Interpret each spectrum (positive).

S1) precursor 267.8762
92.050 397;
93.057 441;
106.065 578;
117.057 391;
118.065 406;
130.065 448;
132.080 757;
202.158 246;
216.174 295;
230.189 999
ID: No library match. Formula: undetermined. RT = 7.7 min

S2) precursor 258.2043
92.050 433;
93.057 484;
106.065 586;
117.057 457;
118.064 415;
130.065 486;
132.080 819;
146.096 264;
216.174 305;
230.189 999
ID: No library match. Formula: undetermined. RT = 7.7 min

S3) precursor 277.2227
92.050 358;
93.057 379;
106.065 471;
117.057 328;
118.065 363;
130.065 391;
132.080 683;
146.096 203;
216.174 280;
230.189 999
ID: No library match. Formula: undetermined. RT = 7.7 min

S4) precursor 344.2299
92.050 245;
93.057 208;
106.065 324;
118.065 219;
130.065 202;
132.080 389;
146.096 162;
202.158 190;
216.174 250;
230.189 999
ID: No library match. Formula: undetermined. Fragments with one fitting formula: 118.065 C8H8N+, 106.065 C7H8N+, 92.050 C6H6N+. RT = 7.7 min

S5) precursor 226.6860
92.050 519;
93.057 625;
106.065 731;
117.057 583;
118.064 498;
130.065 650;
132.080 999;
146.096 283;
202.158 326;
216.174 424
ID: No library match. Formula: undetermined. RT = 7.7 min

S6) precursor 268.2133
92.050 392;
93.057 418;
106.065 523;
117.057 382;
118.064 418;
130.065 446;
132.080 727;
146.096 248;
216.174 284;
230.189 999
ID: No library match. Formula: undetermined. RT = 7.7 min

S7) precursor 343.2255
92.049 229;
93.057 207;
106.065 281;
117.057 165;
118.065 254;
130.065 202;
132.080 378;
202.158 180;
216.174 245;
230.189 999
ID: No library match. Formula: undetermined. Fragments with one fitting formula: 118.065 C8H8N+, 106.065 C7H8N+, 92.049 C6H6N+. RT = 7.7 min

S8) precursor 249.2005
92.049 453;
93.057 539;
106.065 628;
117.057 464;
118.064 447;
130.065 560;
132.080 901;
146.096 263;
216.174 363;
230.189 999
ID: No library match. Formula: undetermined. RT = 7.7 min

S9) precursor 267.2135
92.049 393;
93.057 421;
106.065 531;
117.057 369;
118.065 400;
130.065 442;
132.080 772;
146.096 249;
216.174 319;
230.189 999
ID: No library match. Formula: undetermined. RT = 7.7 min

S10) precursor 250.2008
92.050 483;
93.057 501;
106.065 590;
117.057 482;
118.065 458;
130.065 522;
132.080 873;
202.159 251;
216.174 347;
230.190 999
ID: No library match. Formula: undetermined. RT = 7.7 min

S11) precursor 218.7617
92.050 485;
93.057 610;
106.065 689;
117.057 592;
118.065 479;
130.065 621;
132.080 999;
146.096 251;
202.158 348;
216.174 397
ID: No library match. Formula: undetermined. RT = 7.7 min

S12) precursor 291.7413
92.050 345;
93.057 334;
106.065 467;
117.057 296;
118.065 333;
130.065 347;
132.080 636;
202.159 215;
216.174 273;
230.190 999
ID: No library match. Formula: undetermined. RT = 7.8 min

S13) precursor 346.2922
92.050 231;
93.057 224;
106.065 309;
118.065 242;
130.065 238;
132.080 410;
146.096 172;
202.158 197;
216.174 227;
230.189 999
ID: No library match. Formula: undetermined. Fragments with one fitting formula: 118.065 C8H8N+, 106.065 C7H8N+, 92.050 C6H6N+. RT = 7.8 min

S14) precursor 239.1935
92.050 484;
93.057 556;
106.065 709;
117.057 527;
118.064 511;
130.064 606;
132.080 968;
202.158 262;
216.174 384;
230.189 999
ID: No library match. Formula: undetermined. RT = 7.8 min

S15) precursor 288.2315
92.050 358 [C6H6N+];
93.057 357 [C6H7N+•];
106.065 483 [C7H8N+];
117.057 303 [C8H7N+•];
118.065 361 [C8H8N+];
130.065 354;
132.080 658;
146.096 234;
216.174 282;
230.189 999
ID: C19H30NO+; most likely C19H29NO as [M+H]+. No structure assigned. RT = 7.8 min.
Ranked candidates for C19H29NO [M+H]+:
- 0.11 CC(=O)CCCCCCCCC=CCCc1cccnc1 (in silico)
- 0.89 not listed

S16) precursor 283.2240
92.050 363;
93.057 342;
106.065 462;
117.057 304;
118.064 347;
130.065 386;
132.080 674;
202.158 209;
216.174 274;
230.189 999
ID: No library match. Formula: undetermined. RT = 7.8 min

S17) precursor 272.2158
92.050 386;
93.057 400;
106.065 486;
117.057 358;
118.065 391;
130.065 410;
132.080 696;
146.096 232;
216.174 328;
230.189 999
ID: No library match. Formula: undetermined. RT = 7.8 min

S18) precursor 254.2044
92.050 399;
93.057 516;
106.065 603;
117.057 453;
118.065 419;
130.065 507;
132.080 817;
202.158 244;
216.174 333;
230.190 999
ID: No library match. Formula: undetermined. RT = 7.9 min

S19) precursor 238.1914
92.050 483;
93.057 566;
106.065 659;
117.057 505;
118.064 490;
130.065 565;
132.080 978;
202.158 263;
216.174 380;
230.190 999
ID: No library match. Formula: undetermined. Fragments with one fitting formula: 106.065 C7H8N+, 92.050 C6H6N+. RT = 7.9 min

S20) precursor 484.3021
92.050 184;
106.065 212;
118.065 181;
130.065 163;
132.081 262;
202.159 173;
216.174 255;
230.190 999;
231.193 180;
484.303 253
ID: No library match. Tentative formulas, best first: C24H42N3O7+ (score 0.26, explains 92%). Fragments with one fitting formula: 118.065 C8H8N+, 106.065 C7H8N+, 92.050 C6H6N+. RT = 7.9 min

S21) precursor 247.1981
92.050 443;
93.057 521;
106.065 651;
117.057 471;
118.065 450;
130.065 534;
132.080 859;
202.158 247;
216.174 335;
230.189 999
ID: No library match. Formula: undetermined. RT = 7.9 min

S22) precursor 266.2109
92.050 394 [C6H6N+];
93.057 454 [C6H7N+•];
106.065 568 [C7H8N+];
117.057 368 [C8H7N+•];
118.065 416 [C8H8N+];
130.065 461;
132.080 734;
146.096 231;
216.174 289;
230.189 999
ID: Tentative composition C16H28NO2+. RT = 7.9 min

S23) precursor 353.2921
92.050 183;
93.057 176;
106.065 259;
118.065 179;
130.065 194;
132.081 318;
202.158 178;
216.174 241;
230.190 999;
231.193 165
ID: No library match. Formula: undetermined. Fragments with one fitting formula: 118.065 C8H8N+, 106.065 C7H8N+, 92.050 C6H6N+. RT = 7.9 min

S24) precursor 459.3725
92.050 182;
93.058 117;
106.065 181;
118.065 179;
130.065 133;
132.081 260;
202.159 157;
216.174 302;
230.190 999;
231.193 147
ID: The ion at 230.190 would be the monomer if this is a proton-bound dimer. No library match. Tentative formulas, best first: C32H47N2+ (score 0.49, explains 92%). Fragments with one fitting formula: 118.065 C8H8N+, 106.065 C7H8N+, 92.050 C6H6N+. RT = 7.9 min

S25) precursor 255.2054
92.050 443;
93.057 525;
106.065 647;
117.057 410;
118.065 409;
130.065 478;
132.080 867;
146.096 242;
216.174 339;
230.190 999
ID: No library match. Formula: undetermined. RT = 7.9 min

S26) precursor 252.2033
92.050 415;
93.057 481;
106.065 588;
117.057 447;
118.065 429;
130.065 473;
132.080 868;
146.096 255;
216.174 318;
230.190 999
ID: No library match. Formula: undetermined. RT = 7.9 min

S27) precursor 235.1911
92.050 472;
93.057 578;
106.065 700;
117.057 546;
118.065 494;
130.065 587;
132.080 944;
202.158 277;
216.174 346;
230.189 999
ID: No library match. Formula: undetermined. Fragments with one fitting formula: 118.065 C8H8N+, 106.065 C7H8N+, 92.050 C6H6N+. RT = 8.0 min

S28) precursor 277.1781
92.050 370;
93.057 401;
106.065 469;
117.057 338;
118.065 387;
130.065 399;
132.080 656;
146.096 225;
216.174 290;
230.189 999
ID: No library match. Formula: undetermined. RT = 8.0 min

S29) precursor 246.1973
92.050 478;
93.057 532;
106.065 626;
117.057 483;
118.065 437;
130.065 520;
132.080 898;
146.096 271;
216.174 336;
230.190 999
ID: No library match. Formula: undetermined. Fragments with one fitting formula: 118.065 C8H8N+, 106.065 C7H8N+, 92.050 C6H6N+. RT = 8.0 min

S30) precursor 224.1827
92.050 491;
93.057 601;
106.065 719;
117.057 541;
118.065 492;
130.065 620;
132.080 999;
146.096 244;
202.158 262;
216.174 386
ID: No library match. Formula: undetermined. RT = 8.0 min

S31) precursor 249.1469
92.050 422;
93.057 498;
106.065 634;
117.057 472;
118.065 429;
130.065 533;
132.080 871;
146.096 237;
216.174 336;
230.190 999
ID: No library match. Formula: undetermined. RT = 8.1 min

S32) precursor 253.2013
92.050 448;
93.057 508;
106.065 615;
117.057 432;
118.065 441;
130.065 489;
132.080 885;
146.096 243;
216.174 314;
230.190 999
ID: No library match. Formula: undetermined. Fragments with one fitting formula: 106.065 C7H8N+, 92.050 C6H6N+. RT = 8.1 min

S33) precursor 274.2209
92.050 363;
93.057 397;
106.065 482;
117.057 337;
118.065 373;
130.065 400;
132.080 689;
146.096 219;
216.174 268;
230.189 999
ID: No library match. Formula: undetermined. RT = 8.1 min

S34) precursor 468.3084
92.050 181 [C6H6N+];
106.065 204 [C7H8N+];
130.065 146;
132.081 246;
146.096 124;
202.158 218;
216.173 340;
230.189 999;
231.193 149;
468.309 195 [C27H43NNaO4+ precursor]
ID: Tentative composition C27H43NNaO4+. Another ion of the same compound would help confirm this. RT = 8.1 min

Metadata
Sample origin: Lamellodysidea (sponge)
Study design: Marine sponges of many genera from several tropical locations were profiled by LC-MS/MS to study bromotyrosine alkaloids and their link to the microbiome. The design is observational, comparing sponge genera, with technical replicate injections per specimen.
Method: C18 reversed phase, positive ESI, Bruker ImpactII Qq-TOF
Material: frozen sponge tissue
Extract: dichloromethane-methanol (1:1)
Setting: Solomon Islands
Dataset: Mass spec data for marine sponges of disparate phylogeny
Keywords: Marine sponge, Natural products
